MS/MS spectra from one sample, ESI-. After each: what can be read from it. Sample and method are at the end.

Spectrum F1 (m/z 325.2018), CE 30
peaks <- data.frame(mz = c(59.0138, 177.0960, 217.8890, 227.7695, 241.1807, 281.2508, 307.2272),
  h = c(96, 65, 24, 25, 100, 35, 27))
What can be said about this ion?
Tentative composition C18H29O5-. This scan alone may not settle the call. The spectrum may be mixed. Elutes at 1.1 min.
Assigned peaks: 241.1807: C14H25O3- | 59.0138: C2H3O2-

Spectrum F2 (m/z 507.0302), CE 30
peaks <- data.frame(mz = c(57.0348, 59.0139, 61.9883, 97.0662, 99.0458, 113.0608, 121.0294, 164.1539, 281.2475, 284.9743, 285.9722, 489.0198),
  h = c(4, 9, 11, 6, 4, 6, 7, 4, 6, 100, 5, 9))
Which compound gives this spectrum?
No confident match or formula. Elutes at 1.1 min.

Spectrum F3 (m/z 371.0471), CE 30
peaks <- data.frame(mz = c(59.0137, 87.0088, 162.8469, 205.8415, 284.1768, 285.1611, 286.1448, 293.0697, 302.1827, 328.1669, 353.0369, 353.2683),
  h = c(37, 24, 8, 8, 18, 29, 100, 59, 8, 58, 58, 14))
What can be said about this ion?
Mass differences fit H2O to 353.0369. The spectrum may be mixed. Elutes at 1.1 min.

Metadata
Species: Caenorhabditis elegans
Acquired on: Thermo Orbitrap ID-X Tribrid
Preparation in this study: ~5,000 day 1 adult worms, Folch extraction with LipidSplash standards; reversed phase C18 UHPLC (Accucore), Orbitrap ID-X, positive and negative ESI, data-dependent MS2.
Material: whole worms (day 1 adults)
Genotype: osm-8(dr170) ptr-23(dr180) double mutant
Time: day 1 adult
Medium: NGM plates with OP50, 51 mM NaCl
Method: negative mode lipidomics, C18
Project: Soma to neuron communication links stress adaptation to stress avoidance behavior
